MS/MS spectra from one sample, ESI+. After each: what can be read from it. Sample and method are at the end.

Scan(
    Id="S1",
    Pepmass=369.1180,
    peak_list=[(135.0426, 17), (145.0282, 14, "C9H5O2+"), (163.0380, 100, "C9H7O3+"), (164.0410, 9)]
)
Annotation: C17H21O9+; most likely C17H20O9 as [M+H]+. No structure assigned. Likely class: Cinnamic acids and derivatives. Retention time: 2.9 min.
Chance of each structure for C17H20O9 [M+H]+: Methyl chlorogenate, COC(=O)C1(O)CC(O)C(O)C(OC(=O)C=Cc2ccc(O)c(O)c2)C1, p=30%; Methyl-4-O-caffeoylquinate, COC(=O)C1(O)CC(O)C(OC(=O)C=Cc2ccc(O)c(O)c2)C(O)C1, p=11%; 3-O-caffeoyl-1-methylquinic acid, COC1(C(=O)O)CC(O)C(O)C(OC(=O)C=Cc2ccc(O)c(O)c2)C1, p=7%; COC1(C(=O)O)CC(O)C(OC(=O)C=Cc2ccc(O)c(O)c2)C(O)C1, p=3%; COC1(C(=O)O)CCC(OC(=O)C=Cc2ccc(O)c(O)c2)C(O)C1O, p=3%; something else, p=46%

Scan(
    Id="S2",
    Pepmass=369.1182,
    peak_list=[(117.0313, 8), (135.0439, 20, "C8H7O2+"), (145.0279, 33, "C9H5O2+"), (149.0589, 6, "C9H9O2+"), (163.0385, 100, "C9H7O3+"), (164.0399, 5), (177.0542, 26, "C10H9O3+"), (178.0550, 3)]
)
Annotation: C17H21O9+; most likely C17H20O9 as [M+H]+. No structure assigned. Likely class: Cinnamic acids and derivatives. Retention time: 3.4 min.
Chance of each structure for C17H20O9 [M+H]+: Methyl chlorogenate, COC(=O)C1(O)CC(O)C(O)C(OC(=O)C=Cc2ccc(O)c(O)c2)C1, p=30%; Methyl-4-O-caffeoylquinate, COC(=O)C1(O)CC(O)C(OC(=O)C=Cc2ccc(O)c(O)c2)C(O)C1, p=11%; 3-O-caffeoyl-1-methylquinic acid, COC1(C(=O)O)CC(O)C(O)C(OC(=O)C=Cc2ccc(O)c(O)c2)C1, p=7%; COC1(C(=O)O)CC(O)C(OC(=O)C=Cc2ccc(O)c(O)c2)C(O)C1, p=3%; COC1(C(=O)O)CCC(OC(=O)C=Cc2ccc(O)c(O)c2)C(O)C1O, p=3%; something else, p=46%

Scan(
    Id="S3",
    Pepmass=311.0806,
    peak_list=[(92.0492, 8, "C6H6N+ (*c1ccc(N)cc1)"), (108.0437, 35, "C6H6NO+"), (127.0491, 4), (141.0528, 5), (154.0606, 11, "C6H8N3O2+ (*Nc1cc(OC)nc(OC)n1)"), (155.0679, 8), (156.0108, 35, "C6H6NO2S+ (*S(=O)(=O)c1ccc(N)cc1)"), (156.0762, 100, "C6H10N3O2+ (*Nc1cc(OC)nc(OC)n1)"), (157.0473, 3), (157.0788, 6), (173.0579, 8), (218.0225, 8, "C6H8N3O4S+ (*S(=O)(=O)Nc1cc(OC)nc(OC)n1)"), (230.0791, 5), (245.1030, 12, "C12H13N4O2+"), (311.0809, 19, "precursor")]
)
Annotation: Likely Sulfadimethoxine, COc1cc(NS(=O)(=O)c2ccc(N)cc2)nc(OC)n1 (C12H14N4O4S, [M+H]+). Retention time: 4.3 min.
Chance of each structure for C12H14N4O4S [M+H]+: Sulfadimethoxine, COc1cc(NS(=O)(=O)c2ccc(N)cc2)nc(OC)n1, p=79%; sulphamoprine, COc1cc(OC)nc(NS(=O)(=O)c2ccc(N)cc2)n1, p=9%; Sulfadoxine, COc1ncnc(NS(=O)(=O)c2ccc(N)cc2)c1OC, p=5%; something else, p=7%

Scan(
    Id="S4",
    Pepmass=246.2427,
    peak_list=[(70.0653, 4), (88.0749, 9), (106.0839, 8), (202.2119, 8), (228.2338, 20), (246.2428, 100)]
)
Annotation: The ion is C14H32NO2+. A better scan would help confirm this. Retention time: 5.0 min.

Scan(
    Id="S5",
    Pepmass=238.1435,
    peak_list=[(91.0536, 5, "C7H7+"), (108.0775, 5), (109.0650, 8, "C7H9O+"), (119.0844, 11, "C9H11+"), (121.0873, 4), (136.1102, 28), (137.0954, 5, "C9H13O+"), (148.0751, 20, "C9H10NO+"), (149.0822, 6), (150.1305, 4), (162.0918, 3), (178.1218, 100, "C11H16NO+"), (179.1262, 11), (238.1417, 6, "precursor")]
)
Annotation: C13H20NO3+; most likely C13H19NO3 as [M+H]+. No structure assigned. Retention time: 5.4 min.

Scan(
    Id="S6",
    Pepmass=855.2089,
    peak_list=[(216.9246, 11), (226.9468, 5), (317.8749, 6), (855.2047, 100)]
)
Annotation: Likely siloxane background ion. A better scan would help confirm this. Retention time: 10.9 min.

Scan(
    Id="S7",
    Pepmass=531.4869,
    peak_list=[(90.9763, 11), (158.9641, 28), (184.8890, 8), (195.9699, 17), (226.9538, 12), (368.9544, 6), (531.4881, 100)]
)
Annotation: The ion is C32H64N2NaO2+. Another ion of the same compound would help confirm this. Retention time: 11.1 min.

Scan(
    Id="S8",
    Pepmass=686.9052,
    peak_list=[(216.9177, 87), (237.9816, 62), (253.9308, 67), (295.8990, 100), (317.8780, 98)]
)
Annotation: Likely inorganic or metal-containing ion. Retention time: 11.7 min.

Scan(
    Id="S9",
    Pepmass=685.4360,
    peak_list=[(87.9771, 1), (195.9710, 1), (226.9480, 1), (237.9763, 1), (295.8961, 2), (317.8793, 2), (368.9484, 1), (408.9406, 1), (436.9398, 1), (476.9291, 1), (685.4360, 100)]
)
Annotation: The ion is C42H63NaO4P+. Another ion of the same compound would help confirm this. Retention time: 11.7 min.

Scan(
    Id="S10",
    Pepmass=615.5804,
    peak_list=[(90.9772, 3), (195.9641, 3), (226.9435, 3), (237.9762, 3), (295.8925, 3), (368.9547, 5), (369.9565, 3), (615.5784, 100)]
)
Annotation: The ion is C38H76N2NaO2+. Another ion of the same compound would help confirm this. Retention time: 11.8 min.

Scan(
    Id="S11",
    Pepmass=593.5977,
    peak_list=[(173.9874, 4), (195.9697, 6), (235.9624, 3), (263.9592, 6), (300.9532, 4), (309.3248, 21, "C20H41N2+"), (310.3104, 100, "C20H40NO+"), (311.3115, 24), (312.3163, 4), (327.3375, 28, "C20H43N2O+"), (328.3412, 5), (368.9506, 16), (386.9603, 5), (436.9390, 9), (593.5950, 6, "precursor")]
)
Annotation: [M+H]+ of C38H76N2O2; probably CCCCCCCCCCCCCCCCCC(=O)NCCNC(=O)CCCCCCCCCCCCCCCCC or a near isomer. Likely class: Fatty Acyls. Retention time: 11.9 min.
Chance of each structure for C38H76N2O2 [M+H]+: CCCCCCCCCCCCCCCCCC(=O)NCCNC(=O)CCCCCCCCCCCCCCCCC, p=74%; something else, p=26%

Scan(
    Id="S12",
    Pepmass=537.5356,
    peak_list=[(281.2947, 15, "C18H37N2+"), (282.2793, 100, "C18H36NO+"), (283.2821, 21), (299.3057, 19, "C18H39N2O+")]
)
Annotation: [M+H]+ of C34H68N2O2; a weak lead is N-[2-(hexadecanoylamino)ethyl]hexadecanamide, CCCCCCCCCCCCCCCC(=O)NCCNC(=O)CCCCCCCCCCCCCCC or something close to it. Likely class: Fatty Acyls. Retention time: 11.9 min.
Chance of each structure for C34H68N2O2 [M+H]+: N-[2-(hexadecanoylamino)ethyl]hexadecanamide, CCCCCCCCCCCCCCCC(=O)NCCNC(=O)CCCCCCCCCCCCCCC, p=68%; something else, p=32%

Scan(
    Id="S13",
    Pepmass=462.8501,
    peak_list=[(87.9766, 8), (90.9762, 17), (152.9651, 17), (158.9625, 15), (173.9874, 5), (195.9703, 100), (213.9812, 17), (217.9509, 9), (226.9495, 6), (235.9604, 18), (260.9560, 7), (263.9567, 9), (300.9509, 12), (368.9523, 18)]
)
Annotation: Likely inorganic or metal-containing ion. Retention time: 13.0 min.

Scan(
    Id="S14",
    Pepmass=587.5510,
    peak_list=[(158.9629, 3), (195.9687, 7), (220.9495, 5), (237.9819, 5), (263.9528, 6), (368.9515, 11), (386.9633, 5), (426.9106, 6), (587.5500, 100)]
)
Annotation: The ion is C36H72N2NaO2+. Another ion of the same compound would help confirm this. Retention time: 13.0 min.

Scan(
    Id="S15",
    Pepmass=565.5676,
    peak_list=[(90.9772, 8), (158.9631, 15), (184.8855, 7), (195.9662, 5), (226.9489, 12), (281.2952, 7, "C18H37N2+"), (282.2793, 95, "C18H36NO+"), (283.2828, 21), (295.8956, 7), (299.3039, 14, "C18H39N2O+"), (300.3110, 5), (309.3285, 13), (310.3104, 100, "C20H40NO+"), (311.3100, 14), (327.3345, 27, "C20H43N2O+"), (328.3346, 7)]
)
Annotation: [M+H]+ of C36H72N2O2; a weak lead is N-[2-(hexadecanoylamino)ethyl]octadecanamide, CCCCCCCCCCCCCCCCCC(=O)NCCNC(=O)CCCCCCCCCCCCCCC or something close to it. Retention time: 13.1 min.
Chance of each structure for C36H72N2O2 [M+H]+: N-[2-(hexadecanoylamino)ethyl]octadecanamide, CCCCCCCCCCCCCCCCCC(=O)NCCNC(=O)CCCCCCCCCCCCCCC, p=42%; something else, p=58%

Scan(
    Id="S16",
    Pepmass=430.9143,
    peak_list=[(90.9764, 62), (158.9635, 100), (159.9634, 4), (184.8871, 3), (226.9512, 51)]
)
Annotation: Likely salt cluster ion: C6H6O12Na7+. Retention time: 13.2 min.

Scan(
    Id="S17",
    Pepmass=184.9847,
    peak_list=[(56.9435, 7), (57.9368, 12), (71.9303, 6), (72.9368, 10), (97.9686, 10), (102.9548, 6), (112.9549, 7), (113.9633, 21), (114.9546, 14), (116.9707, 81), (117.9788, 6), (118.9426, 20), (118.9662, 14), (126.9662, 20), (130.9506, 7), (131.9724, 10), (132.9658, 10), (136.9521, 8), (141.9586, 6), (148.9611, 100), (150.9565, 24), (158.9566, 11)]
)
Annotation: Likely inorganic or metal-containing ion. Retention time: 13.2 min.

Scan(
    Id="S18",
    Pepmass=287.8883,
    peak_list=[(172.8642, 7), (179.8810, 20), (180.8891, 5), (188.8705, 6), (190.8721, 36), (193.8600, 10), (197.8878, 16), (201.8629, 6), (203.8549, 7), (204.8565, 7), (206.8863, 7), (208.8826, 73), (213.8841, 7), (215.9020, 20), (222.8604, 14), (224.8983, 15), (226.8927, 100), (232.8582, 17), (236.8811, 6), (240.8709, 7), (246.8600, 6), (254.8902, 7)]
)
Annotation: Likely inorganic or metal-containing ion. Retention time: 13.3 min.

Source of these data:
Source: Coffea arabica
MS platform: maXis
Preparation in this study: Solid coffee extracted in ethanol-water 19:1, brewed coffee in ethanol-water 9:1 (FoodOmics protocol); sulfadimethoxine internal standard; C18 reverse-phase UHPLC, Bruker maXis Impact HD, ESI positive, MS/MS.
Coffee form: ground
Material: solid coffee (ground or whole beans)
Method: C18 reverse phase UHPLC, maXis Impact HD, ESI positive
Latitude and longitude as deposited: 32.87 N, 117.23 W
Extract: ethanol-water (19:1)
Title: Sytem wide MS class 2018 Food group 3 coffee
Tags: coffee, food, GFOP
